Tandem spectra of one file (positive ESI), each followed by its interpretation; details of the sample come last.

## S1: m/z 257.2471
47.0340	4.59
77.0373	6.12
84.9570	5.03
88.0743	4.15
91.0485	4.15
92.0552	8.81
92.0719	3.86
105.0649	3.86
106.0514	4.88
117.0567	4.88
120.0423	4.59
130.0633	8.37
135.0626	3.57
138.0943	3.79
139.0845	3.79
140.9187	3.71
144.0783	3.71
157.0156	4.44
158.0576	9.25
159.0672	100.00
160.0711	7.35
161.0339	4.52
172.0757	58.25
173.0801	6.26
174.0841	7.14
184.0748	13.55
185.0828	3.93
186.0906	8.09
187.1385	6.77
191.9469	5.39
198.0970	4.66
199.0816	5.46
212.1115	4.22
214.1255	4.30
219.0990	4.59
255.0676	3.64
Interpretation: Best ion formula, uncertain: C16H33O2+. Much of the strong signal is not assigned to this ion. Observed at 5.9 min.

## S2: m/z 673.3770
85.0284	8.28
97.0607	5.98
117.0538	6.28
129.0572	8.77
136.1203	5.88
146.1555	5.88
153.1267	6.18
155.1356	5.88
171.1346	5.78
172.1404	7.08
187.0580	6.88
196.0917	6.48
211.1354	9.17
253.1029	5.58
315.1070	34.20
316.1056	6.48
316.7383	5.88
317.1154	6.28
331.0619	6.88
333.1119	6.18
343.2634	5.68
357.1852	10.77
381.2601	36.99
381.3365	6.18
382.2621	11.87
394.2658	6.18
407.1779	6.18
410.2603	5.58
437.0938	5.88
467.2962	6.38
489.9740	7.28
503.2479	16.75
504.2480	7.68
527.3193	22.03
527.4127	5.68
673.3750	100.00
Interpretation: Best ion formula, uncertain: C32H58NaO13+. Observed at 6.9 min.
Peak formulas, by exact mass: m/z 85.0284 C4H5O2+; m/z 97.0607 C4H10NaO+; m/z 117.0538 C5H9O3+; m/z 153.1267 C10H17O+; m/z 253.1029 C11H18NaO5+; m/z 315.1070 C14H19O8+; m/z 343.2634 C23H35O2+; m/z 381.3365 C24H45O3+; m/z 407.1779 C14H31O13+; m/z 673.3750 precursor
Ranked candidates for C32H58O13 [M+Na]+: Rha-Rha-C10-C10, CCCCCCCC(CC(=O)O)OC(=O)CC(CCCCCCC)OC1OC(C)C(O)C(O)C1OC1OC(C)C(O)C(O)C1O, p=0.37; CCCCCCCC(CC(=O)O)OC(=O)CC(CCCCCCC)OC1OC(C)C(O)C(OC2OC(C)C(O)C(O)C2O)C1O, p=0.13; CCCCCCCC(CC(=O)O)OC(=O)CC(CCCCCCC)OC1(OC2OC(C)C(O)C(O)C2O)COC(C)C(O)C1O, p=0.09; CCCCCC(C)C(CC(=O)O)OC(=O)CC(OC1OC(C)C(O)C(O)C1OC1OC(C)C(O)C(O)C1O)C(C)CCCCC, p=0.09; other, p=0.32

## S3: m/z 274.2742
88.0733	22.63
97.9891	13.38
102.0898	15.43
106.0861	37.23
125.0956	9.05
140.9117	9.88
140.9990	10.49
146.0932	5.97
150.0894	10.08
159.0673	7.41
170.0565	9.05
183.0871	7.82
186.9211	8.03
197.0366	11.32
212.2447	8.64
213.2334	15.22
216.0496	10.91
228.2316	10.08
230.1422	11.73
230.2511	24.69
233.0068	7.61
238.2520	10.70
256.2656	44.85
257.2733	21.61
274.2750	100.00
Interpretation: Ion C16H36NO2+, likely [M+H]+ of C16H35NO2; structure open. Observed at 5.6 min.

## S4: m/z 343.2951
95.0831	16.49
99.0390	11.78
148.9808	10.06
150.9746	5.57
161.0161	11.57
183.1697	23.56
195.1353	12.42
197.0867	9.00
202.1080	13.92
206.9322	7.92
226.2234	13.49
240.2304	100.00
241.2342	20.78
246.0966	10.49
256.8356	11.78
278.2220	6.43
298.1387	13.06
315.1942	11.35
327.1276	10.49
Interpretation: Ion formula C19H39N2O3+; adduct and structure open. Much of the strong signal is not assigned to this ion. Observed at 5.5 min.

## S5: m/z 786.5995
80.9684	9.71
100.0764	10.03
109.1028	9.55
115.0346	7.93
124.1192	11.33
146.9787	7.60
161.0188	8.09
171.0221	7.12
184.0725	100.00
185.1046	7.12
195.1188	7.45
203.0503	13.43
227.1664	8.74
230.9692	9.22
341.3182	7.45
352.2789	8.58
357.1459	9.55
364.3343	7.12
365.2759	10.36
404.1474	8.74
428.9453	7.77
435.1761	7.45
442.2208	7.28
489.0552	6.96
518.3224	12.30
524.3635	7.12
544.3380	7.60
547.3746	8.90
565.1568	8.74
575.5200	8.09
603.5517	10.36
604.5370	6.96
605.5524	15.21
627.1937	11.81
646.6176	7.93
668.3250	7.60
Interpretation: Best ion formula, uncertain: C44H85NO8P+. Likely class: Glycerophospholipids. Observed at 6.8 min.
Peak formulas, by exact mass: m/z 100.0764 C5H10NO+; m/z 230.9692 C7H4O7P+; m/z 341.3182 C25H41+; m/z 518.3224 C26H49NO7P+; m/z 544.3380 C28H51NO7P+; m/z 547.3746 C29H56O7P+; m/z 604.5370 C35H75NO4P+; m/z 605.5524 C39H73O4+

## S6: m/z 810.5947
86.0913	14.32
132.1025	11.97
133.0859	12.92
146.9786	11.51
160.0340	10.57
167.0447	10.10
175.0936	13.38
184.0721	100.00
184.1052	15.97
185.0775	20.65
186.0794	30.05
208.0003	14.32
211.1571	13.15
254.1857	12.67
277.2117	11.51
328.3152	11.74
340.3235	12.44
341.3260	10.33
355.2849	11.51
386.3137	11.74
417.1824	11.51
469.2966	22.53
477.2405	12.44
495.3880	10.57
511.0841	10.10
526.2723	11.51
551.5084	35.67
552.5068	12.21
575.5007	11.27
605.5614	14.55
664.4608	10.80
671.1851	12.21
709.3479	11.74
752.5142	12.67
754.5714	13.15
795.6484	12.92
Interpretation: Tentatively the lipid PC 38:4 (C46H84NO8P, [M+H]+). Observed at 7.3 min.
Peak formulas, by exact mass: m/z 132.1025 C6H14NO2+; m/z 208.0003 C5H7NO6P+; m/z 254.1857 C11H29NO3P+; m/z 355.2849 C21H39O4+; m/z 575.5007 C37H67O4+; m/z 752.5142 C42H75NO8P+ (C4H10 lost); m/z 754.5714 C43H81NO7P+ (C3H4O lost)

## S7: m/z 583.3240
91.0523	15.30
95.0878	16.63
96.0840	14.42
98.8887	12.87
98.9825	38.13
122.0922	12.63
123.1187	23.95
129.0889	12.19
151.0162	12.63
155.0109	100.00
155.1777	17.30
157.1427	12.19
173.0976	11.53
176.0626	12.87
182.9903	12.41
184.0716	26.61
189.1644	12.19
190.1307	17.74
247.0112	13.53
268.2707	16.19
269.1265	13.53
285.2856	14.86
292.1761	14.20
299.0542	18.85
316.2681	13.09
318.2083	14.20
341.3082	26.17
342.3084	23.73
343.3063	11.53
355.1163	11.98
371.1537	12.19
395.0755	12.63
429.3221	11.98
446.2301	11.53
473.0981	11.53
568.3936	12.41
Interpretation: Best ion formula, uncertain: C27H52O11P+. This ion alone may not settle the call. Observed at 7.1 min.

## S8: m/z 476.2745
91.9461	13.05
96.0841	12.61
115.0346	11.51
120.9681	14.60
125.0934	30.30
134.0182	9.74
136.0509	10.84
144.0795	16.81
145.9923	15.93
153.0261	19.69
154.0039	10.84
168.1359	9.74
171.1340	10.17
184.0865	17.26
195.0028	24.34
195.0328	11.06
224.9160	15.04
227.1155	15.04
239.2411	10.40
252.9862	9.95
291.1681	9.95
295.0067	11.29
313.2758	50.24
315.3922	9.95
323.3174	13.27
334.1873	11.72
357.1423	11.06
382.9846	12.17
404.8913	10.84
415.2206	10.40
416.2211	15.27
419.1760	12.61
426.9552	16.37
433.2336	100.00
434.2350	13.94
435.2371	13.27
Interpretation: Tentatively the lipid LPE 16:0 (C21H44NO7P, [M+Na]+). Observed at 6.7 min.
Peak formulas, by exact mass: m/z 120.9681 C2H2O4P+; m/z 125.0934 C6H14NaO+; m/z 144.0795 C10H10N+; m/z 168.1359 C8H19NNaO+; m/z 195.0028 C3H9NaO6P+; m/z 291.1681 C12H29NaO4P+; m/z 415.2206 C19H37NaO6P+ (C2H7NO lost); m/z 433.2336 C19H39NaO7P+ (C2H5N lost)

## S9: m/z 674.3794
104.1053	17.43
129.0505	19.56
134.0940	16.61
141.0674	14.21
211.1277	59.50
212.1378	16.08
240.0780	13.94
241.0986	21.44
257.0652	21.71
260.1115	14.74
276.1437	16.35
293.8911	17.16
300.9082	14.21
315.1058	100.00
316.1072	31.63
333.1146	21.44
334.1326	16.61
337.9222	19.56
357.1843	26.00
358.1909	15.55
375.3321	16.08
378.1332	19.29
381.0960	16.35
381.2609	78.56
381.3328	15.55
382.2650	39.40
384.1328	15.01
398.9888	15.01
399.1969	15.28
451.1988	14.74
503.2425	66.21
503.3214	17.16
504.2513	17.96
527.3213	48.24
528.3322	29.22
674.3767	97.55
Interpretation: Best ion formula, uncertain: C32H58NaO13+. What was isolated is the M+1 isotope of that ion. Observed at 6.9 min.

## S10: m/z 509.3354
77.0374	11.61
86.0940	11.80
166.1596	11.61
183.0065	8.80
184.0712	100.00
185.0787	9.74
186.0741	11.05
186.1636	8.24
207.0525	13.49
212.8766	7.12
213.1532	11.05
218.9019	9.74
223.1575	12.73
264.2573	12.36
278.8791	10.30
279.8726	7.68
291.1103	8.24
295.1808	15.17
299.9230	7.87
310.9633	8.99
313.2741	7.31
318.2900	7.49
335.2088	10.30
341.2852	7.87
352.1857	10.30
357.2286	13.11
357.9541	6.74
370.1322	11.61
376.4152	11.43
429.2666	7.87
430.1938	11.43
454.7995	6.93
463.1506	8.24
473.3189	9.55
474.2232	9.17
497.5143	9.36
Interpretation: Best ion formula, uncertain: C24H50N2O7P+. A better scan would help confirm this. Observed at 6.3 min.
Peak formulas, by exact mass: m/z 77.0374 C6H5+; m/z 166.1596 C11H20N+; m/z 185.0787 C9H13O4+; m/z 207.0525 C6H12N2O4P+; m/z 335.2088 C15H32N2O4P+; m/z 352.1857 C15H31NO6P+
Ranked candidates for C24H49N2O7P [M+H]+: CCCCCCCCCCCCCCCC(=O)NC(COP(=O)([O-])OCC[N+](C)(C)C)C(=O)O, p=0.24; other, p=0.76

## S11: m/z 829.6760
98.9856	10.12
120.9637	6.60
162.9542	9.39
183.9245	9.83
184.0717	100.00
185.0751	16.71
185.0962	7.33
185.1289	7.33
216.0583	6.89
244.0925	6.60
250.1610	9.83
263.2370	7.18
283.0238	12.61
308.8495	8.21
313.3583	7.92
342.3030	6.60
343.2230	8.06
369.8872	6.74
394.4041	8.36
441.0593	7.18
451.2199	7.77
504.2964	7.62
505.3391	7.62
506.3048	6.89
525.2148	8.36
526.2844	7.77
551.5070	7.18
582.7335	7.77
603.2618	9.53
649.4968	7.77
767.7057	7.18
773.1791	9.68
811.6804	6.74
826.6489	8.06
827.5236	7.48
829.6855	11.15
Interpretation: Best ion formula, uncertain: C47H94N2O7P+. Observed at 7.3 min.
Peak formulas, by exact mass: m/z 162.9542 C2N2O5P+; m/z 185.0962 C13H13O+; m/z 185.1289 C9H17N2O2+; m/z 244.0925 C7H19NO6P+; m/z 263.2370 C18H31O+; m/z 313.3583 C20H45N2+; m/z 394.4041 C26H52NO+; m/z 505.3391 C25H50N2O6P+; m/z 829.6855 precursor

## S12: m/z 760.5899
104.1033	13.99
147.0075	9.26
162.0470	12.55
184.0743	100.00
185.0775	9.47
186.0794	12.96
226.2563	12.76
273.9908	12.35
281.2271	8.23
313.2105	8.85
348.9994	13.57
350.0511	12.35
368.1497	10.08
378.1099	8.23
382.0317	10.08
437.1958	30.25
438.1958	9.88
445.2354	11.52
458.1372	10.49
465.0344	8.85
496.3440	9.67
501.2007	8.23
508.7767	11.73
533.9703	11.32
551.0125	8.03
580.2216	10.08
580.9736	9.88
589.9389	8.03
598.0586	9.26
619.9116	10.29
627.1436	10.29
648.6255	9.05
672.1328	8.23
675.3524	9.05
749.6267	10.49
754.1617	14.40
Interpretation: Ion formula C42H83NO8P+; adduct and structure open. A better scan would help confirm this. Observed at 6.4 min.

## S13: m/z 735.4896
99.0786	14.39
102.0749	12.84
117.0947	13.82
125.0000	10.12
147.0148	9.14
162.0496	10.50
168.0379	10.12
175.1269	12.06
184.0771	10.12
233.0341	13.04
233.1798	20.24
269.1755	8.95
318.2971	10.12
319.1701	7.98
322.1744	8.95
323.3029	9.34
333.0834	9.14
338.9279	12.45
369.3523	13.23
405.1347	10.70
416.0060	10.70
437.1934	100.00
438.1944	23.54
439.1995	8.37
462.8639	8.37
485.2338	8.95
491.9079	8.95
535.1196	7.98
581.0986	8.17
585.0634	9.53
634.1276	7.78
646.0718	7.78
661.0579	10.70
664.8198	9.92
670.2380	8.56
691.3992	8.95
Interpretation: Best ion formula, uncertain: C40H73NaO8P+. This ion alone may not settle the call. Much of the strong signal is not assigned to this ion. Observed at 6.2 min.

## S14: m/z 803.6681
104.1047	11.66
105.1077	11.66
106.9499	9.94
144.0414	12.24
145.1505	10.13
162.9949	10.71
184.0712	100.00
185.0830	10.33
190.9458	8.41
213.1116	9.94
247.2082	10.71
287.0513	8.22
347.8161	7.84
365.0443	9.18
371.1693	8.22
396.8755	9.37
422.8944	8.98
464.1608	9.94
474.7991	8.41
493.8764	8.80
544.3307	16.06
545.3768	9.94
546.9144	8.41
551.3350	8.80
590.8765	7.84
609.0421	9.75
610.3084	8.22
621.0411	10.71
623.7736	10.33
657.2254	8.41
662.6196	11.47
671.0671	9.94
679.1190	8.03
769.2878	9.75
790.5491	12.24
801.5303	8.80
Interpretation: Tentatively the lipid SM 40:0;O4 (C45H93N2O8P, [M+H-H2O]+). A better scan would help confirm this. Observed at 6.8 min.
Peak formulas, by exact mass: m/z 144.0414 C2H11NO4P+; m/z 213.1116 C11H17O4+; m/z 662.6196 C39H85NO4P+

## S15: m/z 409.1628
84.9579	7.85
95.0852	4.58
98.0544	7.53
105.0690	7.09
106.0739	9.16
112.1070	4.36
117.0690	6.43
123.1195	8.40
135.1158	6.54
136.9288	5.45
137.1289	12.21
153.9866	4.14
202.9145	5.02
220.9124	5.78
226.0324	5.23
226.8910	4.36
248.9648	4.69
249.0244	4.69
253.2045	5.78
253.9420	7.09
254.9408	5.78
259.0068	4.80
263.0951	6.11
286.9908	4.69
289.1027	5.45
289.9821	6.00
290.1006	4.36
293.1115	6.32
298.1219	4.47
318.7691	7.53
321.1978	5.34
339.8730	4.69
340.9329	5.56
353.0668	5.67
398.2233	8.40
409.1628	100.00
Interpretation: Best ion formula, uncertain: C22H26NaO6+. A better scan would help confirm this. Observed at 5.7 min.

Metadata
Species named by the depositors: Homo sapiens
MS platform: maXis
Preparation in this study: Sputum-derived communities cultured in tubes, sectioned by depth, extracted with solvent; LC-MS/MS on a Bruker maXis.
Material: sputum culture section
Treatment: tobramycin
Title: 3D WinCF Tubes
